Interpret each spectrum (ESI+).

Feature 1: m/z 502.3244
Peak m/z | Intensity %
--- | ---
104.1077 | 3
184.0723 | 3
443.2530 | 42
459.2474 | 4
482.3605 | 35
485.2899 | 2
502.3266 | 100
A weak lead: LPC O-16:1, C24H50NO6P, [M+Na]+. RT 2.0 min.
Annotated peaks: m/z 104.1077 C5H14NO+; m/z 443.2530 C21H41NaO6P+; m/z 502.3266 C24H50NNaO6P+ precursor

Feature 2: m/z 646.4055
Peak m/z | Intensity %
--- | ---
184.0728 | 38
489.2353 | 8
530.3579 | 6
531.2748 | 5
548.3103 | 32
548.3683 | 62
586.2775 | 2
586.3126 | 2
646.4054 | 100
Ranked ion formulas (unconfirmed): C35H56N3O8+ (score 0.08, explains 83%). RT 2.0 min.

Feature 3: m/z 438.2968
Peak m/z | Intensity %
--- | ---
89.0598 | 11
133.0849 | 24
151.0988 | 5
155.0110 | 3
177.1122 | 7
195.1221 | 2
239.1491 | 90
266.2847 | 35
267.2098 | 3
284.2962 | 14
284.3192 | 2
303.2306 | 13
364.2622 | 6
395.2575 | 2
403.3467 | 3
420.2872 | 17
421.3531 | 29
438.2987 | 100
Ion formula probably C21H45NO6P+. RT 2.0 min.

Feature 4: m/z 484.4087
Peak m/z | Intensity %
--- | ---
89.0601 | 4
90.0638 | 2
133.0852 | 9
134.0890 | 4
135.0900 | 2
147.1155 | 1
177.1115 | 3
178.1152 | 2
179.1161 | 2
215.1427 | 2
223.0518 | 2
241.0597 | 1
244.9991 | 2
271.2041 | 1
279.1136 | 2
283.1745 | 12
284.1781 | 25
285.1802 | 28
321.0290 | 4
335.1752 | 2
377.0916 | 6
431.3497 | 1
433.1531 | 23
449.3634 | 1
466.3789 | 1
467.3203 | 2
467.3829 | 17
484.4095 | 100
Mass differences fit NH3 to 467.3829. Low-mass fragments fit 89.0601 C4H9O2+. RT 2.1 min.

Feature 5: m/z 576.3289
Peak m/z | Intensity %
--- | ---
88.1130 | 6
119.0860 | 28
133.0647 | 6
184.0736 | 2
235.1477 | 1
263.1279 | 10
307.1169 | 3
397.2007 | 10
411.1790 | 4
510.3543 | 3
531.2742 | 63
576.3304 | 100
Mass differences fit C2H7N to 531.2742. Ranked ion formulas (unconfirmed): C28H51NO9P+ (score 0.52, explains 93%). Top candidate: [M+H]+ of C28H50NO9P. Under C28H51NO9P+: assigned ions: 531.2742 C26H44O9P+, 411.1790 C17H32O9P+, 397.2007 C17H34O8P+, 263.1279 C15H19O4+, 133.0647 C9H9O+, 119.0860 C9H11+, 88.1130 C5H14N+. RT 2.1 min.

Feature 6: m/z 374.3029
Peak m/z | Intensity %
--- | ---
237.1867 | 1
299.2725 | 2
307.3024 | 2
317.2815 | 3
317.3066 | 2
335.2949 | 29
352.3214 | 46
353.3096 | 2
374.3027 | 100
Composition C22H41NNaO2+; not identified further. Another ion of the same compound would help confirm this. RT 2.1 min.

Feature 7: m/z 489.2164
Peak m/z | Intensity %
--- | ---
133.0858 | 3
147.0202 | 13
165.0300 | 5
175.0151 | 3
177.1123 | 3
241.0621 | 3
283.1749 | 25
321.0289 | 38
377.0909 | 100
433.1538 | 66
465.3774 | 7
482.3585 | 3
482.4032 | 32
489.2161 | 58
Ion formula probably C23H39O7P2+. Another ion of the same compound would help confirm this. RT 2.1 min.
Annotated peaks: m/z 147.0202 C5H8O3P+; m/z 321.0289 C11H15O7P2+; m/z 377.0909 C15H23O7P2+; m/z 433.1538 C19H31O7P2+; m/z 489.2161 C23H39O7P2+ precursor

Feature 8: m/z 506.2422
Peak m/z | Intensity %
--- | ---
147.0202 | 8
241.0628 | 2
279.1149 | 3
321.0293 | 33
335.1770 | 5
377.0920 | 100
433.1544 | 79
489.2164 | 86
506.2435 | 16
Ion C23H42NO7P2+, likely [M+NH4]+ of C23H38O7P2; structure open. RT 2.1 min.
Annotated peaks: m/z 147.0202 C5H8O3P+; m/z 321.0293 C11H15O7P2+; m/z 377.0920 C15H23O7P2+; m/z 433.1544 C19H31O7P2+; m/z 489.2164 C23H39O7P2+; m/z 506.2435 C23H42NO7P2+ precursor
Candidates for C23H38O7P2 [M+NH4]+, with the chance of each: CC(C)(C)c1cc(C(C)(C)C)c(OP2OCC3(CO2)COP(=O)(O)OC3)c(C(C)(C)C)c1 (in silico): 18%; not listed: 82%

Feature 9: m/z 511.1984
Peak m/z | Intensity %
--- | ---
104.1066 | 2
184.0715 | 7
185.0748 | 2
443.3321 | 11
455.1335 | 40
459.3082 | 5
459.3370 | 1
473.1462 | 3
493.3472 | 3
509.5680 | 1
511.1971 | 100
Ion C23H38NaO7P2+, likely [M+Na]+ of C23H38O7P2; structure open. Another ion of the same compound would help confirm this. RT 2.2 min.
Annotated peaks: m/z 455.1335 C19H30NaO7P2+; m/z 511.1971 C23H38NaO7P2+ precursor

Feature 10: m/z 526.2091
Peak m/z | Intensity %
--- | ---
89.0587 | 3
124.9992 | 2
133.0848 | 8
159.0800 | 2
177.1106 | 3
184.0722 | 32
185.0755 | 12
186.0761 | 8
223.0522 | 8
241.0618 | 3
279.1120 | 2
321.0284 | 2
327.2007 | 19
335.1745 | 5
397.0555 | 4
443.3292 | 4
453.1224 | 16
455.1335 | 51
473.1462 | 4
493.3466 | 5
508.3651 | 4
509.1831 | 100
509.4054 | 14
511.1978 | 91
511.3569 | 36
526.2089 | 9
Mass differences fit NH3 to 509.1831. RT 2.2 min.

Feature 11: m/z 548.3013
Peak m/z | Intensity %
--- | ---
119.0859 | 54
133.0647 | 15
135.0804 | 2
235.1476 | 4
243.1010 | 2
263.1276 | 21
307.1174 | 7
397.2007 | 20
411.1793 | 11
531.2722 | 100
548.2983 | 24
Ion C33H42NO6+, likely [M+NH4]+ of C33H38O6; structure open. RT 2.2 min.
Annotated peaks: m/z 119.0859 C9H11+; m/z 133.0647 C9H9O+; m/z 263.1276 C15H19O4+; m/z 307.1174 C16H19O6+; m/z 397.2007 C24H29O5+; m/z 411.1793 C24H27O6+; m/z 531.2722 C33H39O6+; m/z 548.2983 C33H42NO6+ precursor

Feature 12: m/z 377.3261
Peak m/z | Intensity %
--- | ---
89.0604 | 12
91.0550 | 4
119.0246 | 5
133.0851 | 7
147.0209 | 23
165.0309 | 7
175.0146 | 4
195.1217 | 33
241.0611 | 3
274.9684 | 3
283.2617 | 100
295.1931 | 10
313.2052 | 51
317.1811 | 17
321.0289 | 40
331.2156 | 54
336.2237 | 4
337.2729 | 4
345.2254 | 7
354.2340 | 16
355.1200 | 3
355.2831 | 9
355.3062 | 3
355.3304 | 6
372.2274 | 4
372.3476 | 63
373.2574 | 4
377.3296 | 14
Ion formula probably C21H45O5+. This scan alone may not settle the call. RT 2.2 min.

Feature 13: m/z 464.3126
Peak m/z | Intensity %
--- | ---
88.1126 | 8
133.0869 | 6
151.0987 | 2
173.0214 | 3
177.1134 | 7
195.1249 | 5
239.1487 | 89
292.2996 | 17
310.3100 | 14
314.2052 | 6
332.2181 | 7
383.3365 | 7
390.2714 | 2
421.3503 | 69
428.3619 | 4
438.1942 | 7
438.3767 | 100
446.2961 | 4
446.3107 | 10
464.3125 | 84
Low-mass fragments fit 133.0869 C6H13O3+, 88.1126 C5H14N+. RT 2.2 min.

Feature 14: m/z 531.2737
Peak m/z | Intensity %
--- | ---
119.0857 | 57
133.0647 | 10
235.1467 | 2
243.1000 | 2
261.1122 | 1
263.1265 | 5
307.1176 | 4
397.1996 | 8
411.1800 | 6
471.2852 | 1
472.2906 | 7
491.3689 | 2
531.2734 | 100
Ion formula probably C33H39O6+. Another ion of the same compound would help confirm this. RT 2.2 min.
Annotated peaks: m/z 119.0857 C9H11+; m/z 133.0647 C9H9O+; m/z 263.1265 C15H19O4+; m/z 307.1176 C16H19O6+; m/z 397.1996 C24H29O5+; m/z 411.1800 C24H27O6+; m/z 531.2734 C33H39O6+ precursor

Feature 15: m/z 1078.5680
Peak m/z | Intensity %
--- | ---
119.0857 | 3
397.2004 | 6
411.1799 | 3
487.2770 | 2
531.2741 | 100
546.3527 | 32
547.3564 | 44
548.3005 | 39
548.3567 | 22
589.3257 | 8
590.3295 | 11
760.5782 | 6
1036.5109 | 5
Ion formula probably C66H80NO12+. Another ion of the same compound would help confirm this. Some main peaks are unassigned, so the spectrum may be mixed. RT 2.2 min.

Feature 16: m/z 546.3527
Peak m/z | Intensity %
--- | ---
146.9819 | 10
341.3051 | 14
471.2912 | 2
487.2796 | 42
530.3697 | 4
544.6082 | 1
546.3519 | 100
Probably LPC 18:0, C26H54NO7P, as [M+Na]+. RT 2.2 min.
Annotated peaks: m/z 146.9819 C2H5NaO4P+; m/z 341.3051 C21H41O3+; m/z 487.2796 C23H45NaO7P+; m/z 546.3519 C26H54NNaO7P+ precursor

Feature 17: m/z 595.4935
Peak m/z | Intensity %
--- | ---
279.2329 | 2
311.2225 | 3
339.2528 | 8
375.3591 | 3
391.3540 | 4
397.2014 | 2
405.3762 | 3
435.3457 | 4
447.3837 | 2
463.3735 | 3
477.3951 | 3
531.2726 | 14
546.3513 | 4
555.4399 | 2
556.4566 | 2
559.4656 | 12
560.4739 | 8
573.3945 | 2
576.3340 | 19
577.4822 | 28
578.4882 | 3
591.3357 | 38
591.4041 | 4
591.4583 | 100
Ion formula probably C36H67O6+. Some main peaks are unassigned, so the spectrum may be mixed. RT 2.3 min.

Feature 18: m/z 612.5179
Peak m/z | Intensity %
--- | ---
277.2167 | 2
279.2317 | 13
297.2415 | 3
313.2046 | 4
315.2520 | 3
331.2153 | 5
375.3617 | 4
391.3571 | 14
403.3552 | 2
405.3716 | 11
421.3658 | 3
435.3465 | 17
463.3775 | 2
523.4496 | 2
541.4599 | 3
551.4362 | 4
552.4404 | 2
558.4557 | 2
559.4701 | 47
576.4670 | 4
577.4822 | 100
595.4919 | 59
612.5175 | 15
Ion C36H70NO6+, likely [M+NH4]+ of C36H66O6; structure open. RT 2.3 min.
Annotated peaks: m/z 279.2317 C18H31O2+; m/z 391.3571 C26H47O2+; m/z 405.3716 C27H49O2+; m/z 559.4701 C36H63O4+; m/z 577.4822 C36H65O5+; m/z 595.4919 C36H67O6+; m/z 612.5175 C36H70NO6+ precursor

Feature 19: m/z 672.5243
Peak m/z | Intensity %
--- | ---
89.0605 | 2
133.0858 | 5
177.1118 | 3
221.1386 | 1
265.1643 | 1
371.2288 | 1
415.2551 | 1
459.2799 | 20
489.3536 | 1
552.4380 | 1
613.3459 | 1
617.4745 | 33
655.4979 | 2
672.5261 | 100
Ion C34H74NO11+, likely [M+NH4]+ of C34H70O11; structure open. RT 2.3 min.

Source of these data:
Run details: run type: pooled QC
Dataset: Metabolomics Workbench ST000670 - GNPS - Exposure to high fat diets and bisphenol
